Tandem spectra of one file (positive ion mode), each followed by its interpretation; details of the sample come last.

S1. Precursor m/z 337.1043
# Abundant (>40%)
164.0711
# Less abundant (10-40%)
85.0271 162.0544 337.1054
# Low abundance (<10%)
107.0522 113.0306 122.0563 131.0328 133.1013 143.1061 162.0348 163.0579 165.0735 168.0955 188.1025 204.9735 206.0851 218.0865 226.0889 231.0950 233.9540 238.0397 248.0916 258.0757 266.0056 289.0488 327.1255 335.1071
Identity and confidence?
Best ion formula, uncertain: C18H18NaO5+. This ion alone may not settle the call. Much of the strong signal is not assigned to this ion. tR 212 s.

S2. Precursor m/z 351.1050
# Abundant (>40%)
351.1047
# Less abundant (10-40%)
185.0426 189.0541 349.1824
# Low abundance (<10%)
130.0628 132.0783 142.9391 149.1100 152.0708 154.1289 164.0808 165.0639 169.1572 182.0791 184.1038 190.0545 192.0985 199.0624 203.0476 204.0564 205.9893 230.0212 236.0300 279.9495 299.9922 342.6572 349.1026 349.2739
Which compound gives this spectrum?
C15H20NaO8+; most likely C15H20O8 as [M+Na]+. No structure assigned. (p = 0.79). tR 207 s.
Fragment ions: 185.0426 C6H10NaO5+ (C9H10O3 lost) | 189.0541 C11H9O3+ (C4H11NaO5 lost) | 351.1047 precursor

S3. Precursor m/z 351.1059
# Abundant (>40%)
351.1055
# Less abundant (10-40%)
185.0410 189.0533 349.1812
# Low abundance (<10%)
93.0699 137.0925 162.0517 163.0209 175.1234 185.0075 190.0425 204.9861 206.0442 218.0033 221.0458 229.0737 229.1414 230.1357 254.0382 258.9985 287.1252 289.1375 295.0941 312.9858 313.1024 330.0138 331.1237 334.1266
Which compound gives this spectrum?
Best ion formula, uncertain: C15H20NaO8+. (p = 0.58). tR 206 s.
Fragment ions: 93.0699 C7H9+ | 137.0925 C7H14NaO+ | 163.0209 C3H8NaO6+ (C12H12O2 lost) | 185.0075 C7H5O6+ (C8H15NaO2 lost) | 185.0410 C6H10NaO5+ (C9H10O3 lost) | 189.0533 C9H10NaO3+ (C6H10O5 lost) | 221.0458 C11H9O5+ (C4H11NaO3 lost) | 351.1055 precursor

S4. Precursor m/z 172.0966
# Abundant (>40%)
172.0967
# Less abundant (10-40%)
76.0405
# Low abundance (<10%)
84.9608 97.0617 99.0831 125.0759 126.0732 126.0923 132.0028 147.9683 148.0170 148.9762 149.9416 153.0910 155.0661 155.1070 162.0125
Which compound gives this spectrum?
C8H14NO3+; most likely C8H13NO3 as [M+H]+. No structure assigned. tR 198 s.

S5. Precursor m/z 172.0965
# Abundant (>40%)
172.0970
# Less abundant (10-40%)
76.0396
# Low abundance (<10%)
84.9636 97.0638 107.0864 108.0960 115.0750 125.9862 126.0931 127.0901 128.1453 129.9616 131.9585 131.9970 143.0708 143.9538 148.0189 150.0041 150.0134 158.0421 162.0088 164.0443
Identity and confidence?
C8H14NO3+; most likely C8H13NO3 as [M+H]+. No structure assigned. tR 200 s.

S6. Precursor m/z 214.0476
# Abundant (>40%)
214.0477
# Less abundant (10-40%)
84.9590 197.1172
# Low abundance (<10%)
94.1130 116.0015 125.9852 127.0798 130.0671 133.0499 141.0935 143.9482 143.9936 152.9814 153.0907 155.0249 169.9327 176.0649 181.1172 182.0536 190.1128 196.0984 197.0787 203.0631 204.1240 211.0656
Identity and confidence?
The ion is C10H9NNaO3+. This ion alone may not settle the call. tR 211 s.

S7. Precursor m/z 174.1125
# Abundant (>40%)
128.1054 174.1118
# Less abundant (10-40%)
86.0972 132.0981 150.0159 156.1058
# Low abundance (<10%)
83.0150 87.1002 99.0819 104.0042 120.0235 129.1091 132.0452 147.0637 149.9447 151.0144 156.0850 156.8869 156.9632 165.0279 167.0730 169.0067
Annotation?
C8H16NO3+; most likely C8H15NO3 as [M+H]+. No structure assigned. tR 210 s.

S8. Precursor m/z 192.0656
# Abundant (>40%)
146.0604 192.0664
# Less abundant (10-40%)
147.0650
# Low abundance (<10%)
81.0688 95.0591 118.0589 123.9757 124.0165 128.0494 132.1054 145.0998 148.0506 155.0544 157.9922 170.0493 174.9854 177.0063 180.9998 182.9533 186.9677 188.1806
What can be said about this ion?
Likely (2-oxo-2,3-dihydro-1H-indol-3-yl)acetic acid, O=C(O)CC1C(O)=Nc2ccccc21 (C10H9NO3, [M+H]+). This scan alone may not settle the call. (p = 0.73). tR 209 s.
Fragment ions: 128.0494 C9H6N+ (CH2O2 + H2O lost) | 146.0604 C9H8NO+ (CH2O2 lost) | 192.0664 precursor
Candidates for C10H9NO3 [M+H]+, with the chance of each: (2-oxo-2,3-dihydro-1H-indol-3-yl)acetic acid, O=C(O)CC1C(O)=Nc2ccccc21, p=0.73 | 4-hydroxy-1,2-dihydroquinoline-2-carboxylic acid, O=C(O)C1C=C(O)c2ccccc2N1, p=0.03 | something else, p=0.24

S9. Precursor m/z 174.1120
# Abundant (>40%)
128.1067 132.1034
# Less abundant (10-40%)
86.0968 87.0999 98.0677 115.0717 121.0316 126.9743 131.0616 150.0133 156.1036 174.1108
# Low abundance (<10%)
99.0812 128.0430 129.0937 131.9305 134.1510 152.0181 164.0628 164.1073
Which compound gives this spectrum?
The ion is C8H16NO3+. This scan alone may not settle the call. tR 209 s.

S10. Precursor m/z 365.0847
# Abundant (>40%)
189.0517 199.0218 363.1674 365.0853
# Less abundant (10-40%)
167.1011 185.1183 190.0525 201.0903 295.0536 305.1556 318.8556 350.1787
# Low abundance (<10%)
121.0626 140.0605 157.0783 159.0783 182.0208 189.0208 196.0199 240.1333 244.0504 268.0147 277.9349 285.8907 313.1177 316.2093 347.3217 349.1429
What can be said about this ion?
Best ion formula, uncertain: C15H18NaO9+. tR 208 s.

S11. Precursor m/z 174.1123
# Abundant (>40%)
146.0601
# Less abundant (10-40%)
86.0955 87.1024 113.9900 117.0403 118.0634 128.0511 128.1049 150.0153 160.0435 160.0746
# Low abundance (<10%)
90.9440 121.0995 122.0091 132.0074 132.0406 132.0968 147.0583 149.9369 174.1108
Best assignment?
The ion is C8H16NO3+. This scan alone may not settle the call. Much of the strong signal is not assigned to this ion. tR 212 s.

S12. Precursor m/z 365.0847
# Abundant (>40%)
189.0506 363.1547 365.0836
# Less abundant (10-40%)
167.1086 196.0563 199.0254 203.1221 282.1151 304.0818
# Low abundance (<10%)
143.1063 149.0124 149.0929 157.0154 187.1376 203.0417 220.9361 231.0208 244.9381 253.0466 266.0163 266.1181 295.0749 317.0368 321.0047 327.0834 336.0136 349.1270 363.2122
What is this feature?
Best ion formula, uncertain: C15H18NaO9+. tR 207 s.

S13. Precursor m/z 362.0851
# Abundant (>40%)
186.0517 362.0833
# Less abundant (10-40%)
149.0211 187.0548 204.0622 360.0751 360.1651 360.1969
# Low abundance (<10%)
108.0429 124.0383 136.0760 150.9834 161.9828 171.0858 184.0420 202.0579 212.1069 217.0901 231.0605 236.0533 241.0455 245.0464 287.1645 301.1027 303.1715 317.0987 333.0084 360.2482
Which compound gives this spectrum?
C15H17NNaO8+; most likely C15H17NO8 as [M+Na]+. No structure assigned. Likely class: Organooxygen compounds. This scan alone may not settle the call. (p = 0.72). tR 212 s.
Fragment ions: 108.0429 C4H7NNaO+ | 124.0383 C6H6NO2+ | 136.0760 C8H10NO+ | 149.0211 C6H6NaO3+ | 186.0517 C9H9NNaO2+ (C6H8O6 lost) | 204.0622 C9H11NNaO3+ (C6H6O5 lost) | 241.0455 C12H10NaO4+ (C3H7NO4 lost) | 245.0464 C13H9O5+ (C2H8NNaO3 lost) | 362.0833 precursor

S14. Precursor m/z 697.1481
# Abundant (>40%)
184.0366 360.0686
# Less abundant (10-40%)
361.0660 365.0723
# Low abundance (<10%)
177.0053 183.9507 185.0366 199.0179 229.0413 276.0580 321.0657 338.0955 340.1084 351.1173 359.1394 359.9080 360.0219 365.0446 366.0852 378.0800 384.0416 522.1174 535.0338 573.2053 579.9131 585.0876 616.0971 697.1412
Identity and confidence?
Best ion formula, uncertain: C30H30N2NaO16+. (p = 0.87). tR 205 s.
Fragment ions: 184.0366 C9H7NNaO2+ | 360.0219 C12H10NO12+ | 697.1412 precursor

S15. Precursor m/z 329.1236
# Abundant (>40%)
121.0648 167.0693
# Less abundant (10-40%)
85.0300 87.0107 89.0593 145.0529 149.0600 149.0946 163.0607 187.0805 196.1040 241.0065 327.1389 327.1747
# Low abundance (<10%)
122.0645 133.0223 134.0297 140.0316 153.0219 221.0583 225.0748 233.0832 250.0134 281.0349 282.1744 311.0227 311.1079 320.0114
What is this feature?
C15H21O8+; most likely C15H20O8 as [M+H]+. No structure assigned. (p = 0.80). tR 207 s.
Fragment ions: 89.0593 C4H9O2+ | 121.0648 C8H9O+ | 149.0600 C9H9O2+ (C6H12O6 lost) | 163.0607 C6H11O5+ (C9H10O3 lost) | 167.0693 C9H11O3+ (C6H10O5 lost) | 225.0748 C11H13O5+ (C4H8O3 lost)
Candidates for C15H22O9 [M+H-H2O]+, with the chance of each: aucubin, OCC1=CC(O)C2C=COC(OC3OC(CO)C(O)C(O)C3O)C12, p=0.10 | something else, p=0.90

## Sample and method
Source: Mus musculus
MS platform: Bruker impact HD (Q-TOF)
Preparation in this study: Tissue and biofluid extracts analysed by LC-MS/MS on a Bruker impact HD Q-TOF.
Time: embryonic day 17.5
Material: urine
Treatment: saline (vehicle control)
Dataset: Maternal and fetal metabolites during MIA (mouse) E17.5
